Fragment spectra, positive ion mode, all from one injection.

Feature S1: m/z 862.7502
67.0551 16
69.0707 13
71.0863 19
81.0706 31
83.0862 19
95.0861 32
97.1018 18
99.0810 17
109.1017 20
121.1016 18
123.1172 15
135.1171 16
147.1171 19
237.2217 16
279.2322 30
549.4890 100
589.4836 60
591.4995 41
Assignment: Tentative composition C53H100NO7+. Retention time: 16.2 min. Collision energy 27.5.
Annotated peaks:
67.0551 C5H7+
69.0707 C5H9+
71.0863 C5H11+
81.0706 C6H9+
83.0862 C6H11+
95.0861 C7H11+
97.1018 C7H13+
99.0810 C6H11O+
109.1017 C8H13+
121.1016 C9H13+
123.1172 C9H15+
135.1171 C10H15+
147.1171 C11H15+
237.2217 C16H29O+
279.2322 C18H31O2+
549.4890 C35H65O4+
589.4836 C37H65O5+
591.4995 C37H67O5+

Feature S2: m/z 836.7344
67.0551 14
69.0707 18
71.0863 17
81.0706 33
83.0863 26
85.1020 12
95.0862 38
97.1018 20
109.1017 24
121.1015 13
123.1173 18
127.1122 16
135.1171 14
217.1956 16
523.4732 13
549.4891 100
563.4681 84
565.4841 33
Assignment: Tentative composition C51H98NO7+. Retention time: 16.2 min. Collision energy 27.5.
Annotated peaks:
67.0551 C5H7+
69.0707 C5H9+
71.0863 C5H11+
81.0706 C6H9+
83.0863 C6H11+
85.1020 C6H13+
95.0862 C7H11+
97.1018 C7H13+
109.1017 C8H13+
121.1015 C9H13+
123.1173 C9H15+
127.1122 C8H15O+
135.1171 C10H15+
217.1956 C16H25+
523.4732 C33H63O4+
549.4891 C35H65O4+
563.4681 C35H63O5+
565.4841 C35H65O5+

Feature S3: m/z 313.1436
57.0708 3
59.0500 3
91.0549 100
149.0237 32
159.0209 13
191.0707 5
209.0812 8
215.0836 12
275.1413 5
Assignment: [M+H]+ of C19H20O4; probably Benzyl butyl phthalate, CCCCOC(=O)c1ccccc1C(=O)OCc1ccccc1 or a near isomer. (p = 0.83). Retention time: 16.2 min. Collision energy 27.5.
Annotated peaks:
91.0549 C7H7+
149.0237 C8H5O3+
191.0707 C11H11O3+
209.0812 C11H13O4+
Structure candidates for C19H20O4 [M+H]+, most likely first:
Benzyl butyl phthalate, CCCCOC(=O)c1ccccc1C(=O)OCc1ccccc1: 0.83
other: 0.17

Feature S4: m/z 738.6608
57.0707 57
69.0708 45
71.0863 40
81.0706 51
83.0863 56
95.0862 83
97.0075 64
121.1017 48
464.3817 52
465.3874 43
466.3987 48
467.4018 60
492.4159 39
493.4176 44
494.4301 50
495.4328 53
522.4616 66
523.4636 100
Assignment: Tentative composition C45H88NO6+. Likely class: Glycerolipids. (p = 0.80). Retention time: 16.2 min. Collision energy 27.5.
Annotated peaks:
57.0707 C4H9+
69.0708 C5H9+
71.0863 C5H11+
81.0706 C6H9+
83.0863 C6H11+
95.0862 C7H11+
121.1017 C9H13+

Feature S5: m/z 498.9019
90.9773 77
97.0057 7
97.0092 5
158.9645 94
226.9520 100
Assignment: Likely salt cluster ion: C7H3O10F6Na6+. (p = 0.96). Retention time: 16.2 min. Collision energy 27.5.

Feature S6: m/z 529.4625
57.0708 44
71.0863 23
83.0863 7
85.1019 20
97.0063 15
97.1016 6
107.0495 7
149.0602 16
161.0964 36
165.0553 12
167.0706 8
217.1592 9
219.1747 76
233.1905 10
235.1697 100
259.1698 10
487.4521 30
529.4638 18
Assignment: Tentative composition C35H61O3+. (p = 0.69). Retention time: 16.2 min. Collision energy 27.5.
Annotated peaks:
57.0708 C4H9+
71.0863 C5H11+
83.0863 C6H11+
85.1019 C6H13+
97.1016 C7H13+
107.0495 C7H7O+
149.0602 C9H9O2+
161.0964 C11H13O+
165.0553 C9H9O3+
167.0706 C9H11O3+
217.1592 C15H21O+
219.1747 C15H23O+
233.1905 C16H25O+
235.1697 C15H23O2+
259.1698 C17H23O2+
487.4521 C33H59O2+ loss of C2H2O
529.4638 C35H61O3+ precursor
Structure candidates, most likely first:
CCCCCCCCCCCCCCCCCCOC(=O)CC(O)c1cc(C(C)(C)C)c(O)c(C(C)(C)C)c1 as [M+H-H2O]+: 0.30
CCCCCCCCCCCCCCCCCCOC(=O)C=Cc1cc(C(C)(C)C)c(O)c(C(C)(C)C)c1 as [M+H]+: 0.12
other: 0.58

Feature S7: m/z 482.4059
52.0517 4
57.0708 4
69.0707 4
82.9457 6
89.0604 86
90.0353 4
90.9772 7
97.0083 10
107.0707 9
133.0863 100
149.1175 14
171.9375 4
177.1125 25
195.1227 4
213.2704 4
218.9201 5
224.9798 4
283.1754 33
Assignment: Likely formula C25H52O7 ([M+NH4]+, ion C25H56NO7+). (p = 0.90). Retention time: 16.2 min. Collision energy 27.5.
Annotated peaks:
107.0707 C4H11O3+
149.1175 C7H17O3+
283.1754 C12H27O7+
Structure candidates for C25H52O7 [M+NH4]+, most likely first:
CCCCCCCCCCCCCOCCOCCOCCOCCOCCOCCO: 0.27
CCCCCCCCCCCC(C)OCCOCCOCCOCCOCCOCCO (in silico): 0.08
other: 0.65

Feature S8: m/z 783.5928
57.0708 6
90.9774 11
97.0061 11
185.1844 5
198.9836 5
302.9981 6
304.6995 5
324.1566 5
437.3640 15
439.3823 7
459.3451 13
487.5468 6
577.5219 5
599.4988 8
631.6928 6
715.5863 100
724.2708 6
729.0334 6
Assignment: The ion is C47H84KO6+. This ion alone may not settle the call. Retention time: 16.3 min. Collision energy 27.5.

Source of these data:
Source: Homo sapiens
Acquired on: Thermo Q Exactive Orbitrap
Strain: TERT-hWA
Method: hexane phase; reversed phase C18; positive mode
Time: day 12
Treatment: adipogenic differentiation cocktail
Material: Adipocyte spheroids
Extract: hexane phase
Study: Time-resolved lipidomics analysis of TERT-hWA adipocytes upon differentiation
